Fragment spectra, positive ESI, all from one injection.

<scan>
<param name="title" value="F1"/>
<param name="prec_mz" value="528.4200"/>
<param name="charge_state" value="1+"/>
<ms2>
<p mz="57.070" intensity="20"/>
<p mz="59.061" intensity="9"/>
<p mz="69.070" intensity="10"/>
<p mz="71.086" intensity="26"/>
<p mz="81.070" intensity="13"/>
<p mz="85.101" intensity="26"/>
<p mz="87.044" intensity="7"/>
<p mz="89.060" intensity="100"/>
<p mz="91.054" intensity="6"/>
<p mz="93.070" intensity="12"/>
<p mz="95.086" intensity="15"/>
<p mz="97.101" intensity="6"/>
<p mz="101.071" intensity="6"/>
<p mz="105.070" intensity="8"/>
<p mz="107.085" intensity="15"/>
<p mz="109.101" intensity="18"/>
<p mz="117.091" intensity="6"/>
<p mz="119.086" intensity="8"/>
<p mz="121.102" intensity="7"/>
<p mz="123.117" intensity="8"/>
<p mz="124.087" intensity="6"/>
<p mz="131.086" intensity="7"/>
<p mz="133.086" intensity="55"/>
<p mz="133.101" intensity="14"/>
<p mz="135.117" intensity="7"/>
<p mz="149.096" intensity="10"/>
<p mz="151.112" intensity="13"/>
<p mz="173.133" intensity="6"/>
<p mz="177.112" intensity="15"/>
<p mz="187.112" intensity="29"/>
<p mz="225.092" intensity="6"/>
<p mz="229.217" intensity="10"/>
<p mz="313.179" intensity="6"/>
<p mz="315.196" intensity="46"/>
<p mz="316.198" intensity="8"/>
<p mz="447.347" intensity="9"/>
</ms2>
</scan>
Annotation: Fragments with one fitting formula: 173.133 C13H17+, 135.117 C10H15+, 133.101 C10H13+, 131.086 C10H11+, 123.117 C9H15+, 121.102 C9H13+, 119.086 C9H11+, 109.101 C8H13+, 107.085 C8H11+, 105.070 C8H9+, 101.071 C4H9N2O+, 97.101 C7H13+, 95.086 C7H11+, 93.070 C7H9+, 91.054 C7H7+, 89.060 C4H9O2+, 87.044 C4H7O2+, 85.101 C6H13+, 81.070 C6H9+, 71.086 C5H11+, 69.070 C5H9+, 59.061 C2H7N2+, 57.070 C4H9+. Observed at 314 s.

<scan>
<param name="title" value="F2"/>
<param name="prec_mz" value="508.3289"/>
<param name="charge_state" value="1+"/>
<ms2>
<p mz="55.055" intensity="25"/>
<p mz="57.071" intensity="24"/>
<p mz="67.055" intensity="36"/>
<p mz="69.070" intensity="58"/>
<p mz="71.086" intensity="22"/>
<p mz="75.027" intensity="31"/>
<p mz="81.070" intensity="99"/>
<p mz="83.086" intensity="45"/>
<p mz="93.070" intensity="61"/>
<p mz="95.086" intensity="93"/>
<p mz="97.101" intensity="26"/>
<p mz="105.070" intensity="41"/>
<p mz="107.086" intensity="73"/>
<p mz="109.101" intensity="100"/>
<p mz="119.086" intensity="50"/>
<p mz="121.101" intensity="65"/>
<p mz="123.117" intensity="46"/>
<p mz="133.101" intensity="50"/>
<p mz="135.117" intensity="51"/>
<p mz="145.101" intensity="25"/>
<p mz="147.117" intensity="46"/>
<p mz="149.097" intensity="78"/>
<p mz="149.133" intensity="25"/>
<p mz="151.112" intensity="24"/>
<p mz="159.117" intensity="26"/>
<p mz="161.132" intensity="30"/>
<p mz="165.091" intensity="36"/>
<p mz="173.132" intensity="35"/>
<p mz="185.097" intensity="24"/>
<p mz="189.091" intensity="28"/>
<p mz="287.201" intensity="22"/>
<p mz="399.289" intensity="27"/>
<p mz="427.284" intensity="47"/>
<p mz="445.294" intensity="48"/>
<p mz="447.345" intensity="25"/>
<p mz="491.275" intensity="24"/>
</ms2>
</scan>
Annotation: Tentative formulas, best first: C28H46NO7+, score 0.30. Fragments with one fitting formula: 173.132 C13H17+, 161.132 C12H17+, 159.117 C12H15+, 149.133 C11H17+, 149.097 C10H13O+, 147.117 C11H15+, 145.101 C11H13+, 135.117 C10H15+, 133.101 C10H13+, 123.117 C9H15+, 121.101 C9H13+, 119.086 C9H11+, 109.101 C8H13+, 107.086 C8H11+, 105.070 C8H9+, 97.101 C7H13+, 95.086 C7H11+, 93.070 C7H9+, 83.086 C6H11+, 81.070 C6H9+, 71.086 C5H11+, 69.070 C5H9+, 67.055 C5H7+, 57.071 C4H9+, 55.055 C4H7+. Observed at 309 s.

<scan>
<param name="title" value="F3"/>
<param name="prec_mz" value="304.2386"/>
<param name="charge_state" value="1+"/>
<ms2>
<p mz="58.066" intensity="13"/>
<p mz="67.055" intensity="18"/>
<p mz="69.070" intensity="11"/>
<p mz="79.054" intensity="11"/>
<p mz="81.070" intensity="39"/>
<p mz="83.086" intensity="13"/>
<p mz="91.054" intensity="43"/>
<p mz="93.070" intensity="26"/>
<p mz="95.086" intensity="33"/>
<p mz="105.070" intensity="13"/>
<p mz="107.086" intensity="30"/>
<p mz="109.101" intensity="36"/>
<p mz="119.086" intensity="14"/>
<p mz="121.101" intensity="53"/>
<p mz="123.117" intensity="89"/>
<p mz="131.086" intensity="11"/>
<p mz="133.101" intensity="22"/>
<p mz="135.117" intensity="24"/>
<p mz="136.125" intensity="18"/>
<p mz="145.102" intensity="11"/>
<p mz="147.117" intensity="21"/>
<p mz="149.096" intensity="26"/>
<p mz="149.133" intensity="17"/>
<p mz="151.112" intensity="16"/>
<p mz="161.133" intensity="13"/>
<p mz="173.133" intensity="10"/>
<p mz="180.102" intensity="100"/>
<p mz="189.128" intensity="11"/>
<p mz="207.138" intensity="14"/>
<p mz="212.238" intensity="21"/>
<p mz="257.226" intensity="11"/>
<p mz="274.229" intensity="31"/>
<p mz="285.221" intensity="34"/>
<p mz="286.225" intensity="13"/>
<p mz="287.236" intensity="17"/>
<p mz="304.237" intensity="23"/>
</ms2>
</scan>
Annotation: Losses from the precursor: CH2O to 274.229. Fragments with one fitting formula: 173.133 C13H17+, 161.133 C12H17+, 151.112 C10H15O+, 149.133 C11H17+, 147.117 C11H15+, 145.102 C11H13+, 135.117 C10H15+, 133.101 C10H13+, 131.086 C10H11+, 123.117 C9H15+, 121.101 C9H13+, 119.086 C9H11+, 109.101 C8H13+, 107.086 C8H11+, 105.070 C8H9+, 95.086 C7H11+, 93.070 C7H9+, 91.054 C7H7+, 83.086 C6H11+, 81.070 C6H9+, 79.054 C6H7+, 69.070 C5H9+, 67.055 C5H7+, 58.066 C3H8N+. Observed at 318 s.

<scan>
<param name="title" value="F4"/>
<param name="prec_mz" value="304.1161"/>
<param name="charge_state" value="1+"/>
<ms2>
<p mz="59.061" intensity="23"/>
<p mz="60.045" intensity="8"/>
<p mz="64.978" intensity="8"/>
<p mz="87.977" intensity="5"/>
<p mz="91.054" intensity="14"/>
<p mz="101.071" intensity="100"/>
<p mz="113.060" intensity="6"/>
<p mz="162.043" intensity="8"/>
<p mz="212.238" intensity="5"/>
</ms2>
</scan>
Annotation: Fragments with one fitting formula: 101.071 C4H9N2O+, 91.054 C7H7+, 60.045 C2H6NO+, 59.061 C2H7N2+. Observed at 452 s.

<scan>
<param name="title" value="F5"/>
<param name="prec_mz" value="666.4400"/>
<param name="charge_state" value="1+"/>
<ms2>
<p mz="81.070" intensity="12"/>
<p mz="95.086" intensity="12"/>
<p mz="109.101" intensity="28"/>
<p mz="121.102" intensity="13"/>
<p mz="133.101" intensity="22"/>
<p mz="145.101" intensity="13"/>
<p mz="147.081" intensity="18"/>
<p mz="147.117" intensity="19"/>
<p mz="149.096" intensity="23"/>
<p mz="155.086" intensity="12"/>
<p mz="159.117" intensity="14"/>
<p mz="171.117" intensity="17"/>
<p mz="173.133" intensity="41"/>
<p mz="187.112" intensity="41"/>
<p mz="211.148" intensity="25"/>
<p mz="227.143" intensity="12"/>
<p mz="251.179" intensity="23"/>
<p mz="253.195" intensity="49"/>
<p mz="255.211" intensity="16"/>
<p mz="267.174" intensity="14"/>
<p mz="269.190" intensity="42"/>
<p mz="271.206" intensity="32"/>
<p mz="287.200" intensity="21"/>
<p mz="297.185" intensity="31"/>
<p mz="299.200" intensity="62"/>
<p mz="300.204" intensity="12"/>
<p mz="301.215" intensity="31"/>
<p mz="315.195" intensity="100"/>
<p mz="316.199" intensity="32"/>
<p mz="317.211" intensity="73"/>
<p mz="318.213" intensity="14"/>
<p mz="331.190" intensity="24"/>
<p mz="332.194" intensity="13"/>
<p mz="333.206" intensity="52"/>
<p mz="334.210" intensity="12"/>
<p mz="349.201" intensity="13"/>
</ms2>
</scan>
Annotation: Tentative formulas, best first: C33H64NO12+, score 0.10. Fragments with one fitting formula: 173.133 C13H17+, 171.117 C13H15+, 159.117 C12H15+, 155.086 C12H11+, 147.117 C11H15+, 145.101 C11H13+, 133.101 C10H13+, 121.102 C9H13+, 109.101 C8H13+, 95.086 C7H11+, 81.070 C6H9+. Observed at 327 s.

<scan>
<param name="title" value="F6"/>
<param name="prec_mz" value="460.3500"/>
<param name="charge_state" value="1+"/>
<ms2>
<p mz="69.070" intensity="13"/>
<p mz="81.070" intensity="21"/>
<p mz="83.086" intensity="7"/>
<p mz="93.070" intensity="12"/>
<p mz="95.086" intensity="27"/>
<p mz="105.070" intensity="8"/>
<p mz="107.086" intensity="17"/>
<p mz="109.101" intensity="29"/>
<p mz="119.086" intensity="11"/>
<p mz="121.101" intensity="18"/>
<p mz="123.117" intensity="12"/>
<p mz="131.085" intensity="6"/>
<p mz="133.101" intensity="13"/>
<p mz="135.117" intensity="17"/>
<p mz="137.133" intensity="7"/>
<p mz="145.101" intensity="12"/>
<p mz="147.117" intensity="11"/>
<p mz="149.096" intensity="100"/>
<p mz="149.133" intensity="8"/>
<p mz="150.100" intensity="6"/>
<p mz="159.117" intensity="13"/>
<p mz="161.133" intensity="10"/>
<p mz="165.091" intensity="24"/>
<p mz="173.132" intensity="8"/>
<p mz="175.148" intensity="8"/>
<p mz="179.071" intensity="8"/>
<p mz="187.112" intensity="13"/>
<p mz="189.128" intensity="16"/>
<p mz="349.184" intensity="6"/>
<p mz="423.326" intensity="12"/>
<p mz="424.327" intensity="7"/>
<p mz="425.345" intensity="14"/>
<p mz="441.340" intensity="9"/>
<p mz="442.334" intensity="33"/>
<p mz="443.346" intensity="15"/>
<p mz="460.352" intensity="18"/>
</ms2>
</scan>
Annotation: Tentative composition C29H47O4+. What was isolated is the M+1 isotope of that ion. Observed at 304 s.

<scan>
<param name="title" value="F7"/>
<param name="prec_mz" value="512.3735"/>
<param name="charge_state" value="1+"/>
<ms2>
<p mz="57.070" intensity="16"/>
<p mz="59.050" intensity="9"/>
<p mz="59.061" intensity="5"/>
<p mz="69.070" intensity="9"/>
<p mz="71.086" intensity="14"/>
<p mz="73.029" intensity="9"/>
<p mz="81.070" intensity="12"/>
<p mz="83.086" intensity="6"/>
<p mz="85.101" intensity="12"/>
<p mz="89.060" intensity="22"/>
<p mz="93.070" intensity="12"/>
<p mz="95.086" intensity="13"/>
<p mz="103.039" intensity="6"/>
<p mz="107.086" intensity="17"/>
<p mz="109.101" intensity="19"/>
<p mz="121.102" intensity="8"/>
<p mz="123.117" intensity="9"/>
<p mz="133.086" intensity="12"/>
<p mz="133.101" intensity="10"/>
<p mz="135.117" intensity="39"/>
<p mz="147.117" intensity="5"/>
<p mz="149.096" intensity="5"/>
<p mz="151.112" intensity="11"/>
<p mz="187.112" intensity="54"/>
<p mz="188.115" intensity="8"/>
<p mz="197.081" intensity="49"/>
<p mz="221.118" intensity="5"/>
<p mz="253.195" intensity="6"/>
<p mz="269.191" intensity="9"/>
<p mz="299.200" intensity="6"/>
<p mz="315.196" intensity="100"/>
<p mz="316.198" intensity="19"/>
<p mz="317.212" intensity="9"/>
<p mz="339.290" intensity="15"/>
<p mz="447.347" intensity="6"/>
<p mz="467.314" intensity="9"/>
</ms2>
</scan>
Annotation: Likely formula C32H46O4 ([M+NH4]+, ion C32H50NO4+). Observed at 338 s.
Assigned peaks: 57.070 C4H9+ | 59.050 C3H7O+ | 69.070 C5H9+ | 71.086 C5H11+ | 73.029 C3H5O2+ | 81.070 C6H9+ | 83.086 C6H11+ | 85.101 C6H13+ | 93.070 C7H9+ | 95.086 C7H11+ | 103.039 C4H7O3+ | 107.086 C8H11+ | 109.101 C8H13+ | 121.102 C9H13+ | 123.117 C9H15+ | 133.101 C10H13+ | 135.117 C10H15+ | 147.117 C11H15+ | 149.096 C10H13O+ | 151.112 C10H15O+ | 187.112 C13H15O+ | 197.081 C10H13O4+ | 221.118 C13H17O3+ | 253.195 C19H25+ | 269.191 C19H25O+ | 299.200 C20H27O2+ | 315.196 C20H27O3+ | 317.212 C20H29O3+ | 339.290 C21H39O3+ | 447.347 C28H47O4+ loss of C4H3N | 467.314 C30H43O4+ loss of C2H7N

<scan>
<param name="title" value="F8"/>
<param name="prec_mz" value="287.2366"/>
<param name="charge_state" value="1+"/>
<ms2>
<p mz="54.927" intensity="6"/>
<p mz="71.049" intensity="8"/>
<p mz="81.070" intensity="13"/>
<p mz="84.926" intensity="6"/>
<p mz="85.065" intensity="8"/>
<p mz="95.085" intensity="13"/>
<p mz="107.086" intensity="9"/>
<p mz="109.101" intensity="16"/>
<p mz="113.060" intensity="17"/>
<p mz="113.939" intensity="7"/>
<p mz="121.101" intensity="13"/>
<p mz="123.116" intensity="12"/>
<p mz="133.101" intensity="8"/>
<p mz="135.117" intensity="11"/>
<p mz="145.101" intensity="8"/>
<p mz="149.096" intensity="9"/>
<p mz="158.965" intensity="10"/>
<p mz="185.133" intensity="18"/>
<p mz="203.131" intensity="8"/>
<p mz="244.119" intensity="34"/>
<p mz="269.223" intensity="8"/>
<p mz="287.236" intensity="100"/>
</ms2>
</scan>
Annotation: Tentative composition C20H31O+. Observed at 346 s.
Assigned peaks: 71.049 C4H7O+ | 81.070 C6H9+ | 85.065 C5H9O+ | 95.085 C7H11+ | 107.086 C8H11+ | 109.101 C8H13+ | 121.101 C9H13+ | 123.116 C9H15+ | 133.101 C10H13+ | 135.117 C10H15+ | 145.101 C11H13+ | 149.096 C10H13O+ | 185.133 C14H17+ | 287.236 C20H31O+ (precursor)

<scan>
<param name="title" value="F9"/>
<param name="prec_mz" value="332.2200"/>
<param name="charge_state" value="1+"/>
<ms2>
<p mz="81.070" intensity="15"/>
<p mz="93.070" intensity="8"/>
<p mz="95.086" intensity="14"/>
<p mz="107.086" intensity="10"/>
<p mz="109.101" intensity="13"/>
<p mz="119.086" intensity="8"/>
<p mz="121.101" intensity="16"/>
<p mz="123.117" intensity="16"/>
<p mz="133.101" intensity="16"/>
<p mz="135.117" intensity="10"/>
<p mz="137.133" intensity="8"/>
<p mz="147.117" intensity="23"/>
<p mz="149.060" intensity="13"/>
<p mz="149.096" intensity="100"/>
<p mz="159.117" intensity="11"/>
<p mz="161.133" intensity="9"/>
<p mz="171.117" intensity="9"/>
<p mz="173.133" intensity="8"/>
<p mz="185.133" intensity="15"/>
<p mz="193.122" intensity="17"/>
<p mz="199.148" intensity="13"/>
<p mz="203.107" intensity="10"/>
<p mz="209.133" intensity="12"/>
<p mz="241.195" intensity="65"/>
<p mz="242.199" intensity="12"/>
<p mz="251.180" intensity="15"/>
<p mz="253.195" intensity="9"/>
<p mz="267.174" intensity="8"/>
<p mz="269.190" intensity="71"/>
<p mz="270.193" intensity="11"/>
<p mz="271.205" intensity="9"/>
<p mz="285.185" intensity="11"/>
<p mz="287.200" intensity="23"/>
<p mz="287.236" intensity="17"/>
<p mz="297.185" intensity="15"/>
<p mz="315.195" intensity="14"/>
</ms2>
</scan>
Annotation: Tentative composition C15H30N3O5+. The call may need more than this one scan. Observed at 300 s.

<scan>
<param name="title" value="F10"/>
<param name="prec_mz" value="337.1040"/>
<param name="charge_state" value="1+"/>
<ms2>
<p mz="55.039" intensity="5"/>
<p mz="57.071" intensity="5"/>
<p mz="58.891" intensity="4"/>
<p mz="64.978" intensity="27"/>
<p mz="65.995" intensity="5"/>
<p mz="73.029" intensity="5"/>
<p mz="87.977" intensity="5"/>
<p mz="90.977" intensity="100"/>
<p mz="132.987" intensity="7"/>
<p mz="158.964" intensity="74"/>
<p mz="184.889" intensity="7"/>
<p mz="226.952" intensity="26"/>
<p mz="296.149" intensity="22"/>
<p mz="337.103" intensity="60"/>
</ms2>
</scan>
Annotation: Fragments with one fitting formula: 73.029 C3H5O2+, 57.071 C4H9+. Observed at 426 s.

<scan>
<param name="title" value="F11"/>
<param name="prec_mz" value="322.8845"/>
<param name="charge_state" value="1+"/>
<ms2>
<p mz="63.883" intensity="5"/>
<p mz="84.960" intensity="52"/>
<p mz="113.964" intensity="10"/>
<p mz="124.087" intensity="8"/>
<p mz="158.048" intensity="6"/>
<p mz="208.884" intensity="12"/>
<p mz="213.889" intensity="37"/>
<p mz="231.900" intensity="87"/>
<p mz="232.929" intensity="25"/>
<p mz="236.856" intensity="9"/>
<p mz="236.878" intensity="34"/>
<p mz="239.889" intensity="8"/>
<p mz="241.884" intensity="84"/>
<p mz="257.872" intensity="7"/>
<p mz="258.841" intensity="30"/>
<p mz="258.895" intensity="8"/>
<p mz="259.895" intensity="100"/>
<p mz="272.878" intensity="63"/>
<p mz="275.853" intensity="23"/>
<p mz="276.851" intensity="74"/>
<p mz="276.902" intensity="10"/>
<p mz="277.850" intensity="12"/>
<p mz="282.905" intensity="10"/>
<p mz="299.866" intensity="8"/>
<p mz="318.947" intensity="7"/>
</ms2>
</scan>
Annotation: Reads as inorganic or metal-containing ion. Observed at 466 s.

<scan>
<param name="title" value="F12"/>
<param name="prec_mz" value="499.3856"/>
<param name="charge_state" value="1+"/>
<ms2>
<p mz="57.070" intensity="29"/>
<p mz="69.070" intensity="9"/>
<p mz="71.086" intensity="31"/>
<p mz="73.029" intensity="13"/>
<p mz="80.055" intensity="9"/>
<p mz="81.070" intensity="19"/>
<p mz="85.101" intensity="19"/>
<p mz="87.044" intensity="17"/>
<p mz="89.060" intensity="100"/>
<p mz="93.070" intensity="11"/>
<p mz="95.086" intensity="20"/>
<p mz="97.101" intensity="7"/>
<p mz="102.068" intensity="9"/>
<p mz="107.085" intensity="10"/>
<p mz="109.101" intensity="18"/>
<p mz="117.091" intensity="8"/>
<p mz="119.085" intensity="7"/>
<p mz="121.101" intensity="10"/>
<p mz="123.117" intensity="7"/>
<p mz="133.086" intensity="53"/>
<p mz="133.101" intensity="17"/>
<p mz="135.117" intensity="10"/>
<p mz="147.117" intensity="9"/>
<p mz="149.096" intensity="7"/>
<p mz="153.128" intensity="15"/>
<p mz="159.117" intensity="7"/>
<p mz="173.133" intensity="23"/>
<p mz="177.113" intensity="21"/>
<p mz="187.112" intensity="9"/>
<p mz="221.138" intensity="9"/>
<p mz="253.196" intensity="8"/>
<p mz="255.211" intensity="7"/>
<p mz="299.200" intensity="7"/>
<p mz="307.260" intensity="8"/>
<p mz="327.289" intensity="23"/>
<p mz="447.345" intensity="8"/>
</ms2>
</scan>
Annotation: Tentative composition C25H55O9+. This ion alone may not settle the call. Observed at 337 s.
Assigned peaks: 57.070 C4H9+ | 69.070 C5H9+ | 71.086 C5H11+ | 73.029 C3H5O2+ | 81.070 C6H9+ | 85.101 C6H13+ | 87.044 C4H7O2+ | 89.060 C4H9O2+ | 93.070 C7H9+ | 95.086 C7H11+ | 97.101 C7H13+ | 107.085 C8H11+ | 109.101 C8H13+ | 117.091 C6H13O2+ | 119.085 C9H11+ | 121.101 C9H13+ | 123.117 C9H15+ | 133.086 C6H13O3+ | 133.101 C10H13+ | 135.117 C10H15+ | 147.117 C11H15+ | 149.096 C10H13O+ | 153.128 C10H17O+ | 159.117 C12H15+ | 173.133 C13H17+ | 177.113 C8H17O4+ | 187.112 C13H15O+ | 221.138 C10H21O5+ | 253.196 C19H25+ | 255.211 C19H27+

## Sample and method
Sample origin: Rattus norvegicus
Instrument: Q Exactive
Run details: material: feces
Dataset: ONR RatStudy
Keywords: Sleep Deprivation
Repository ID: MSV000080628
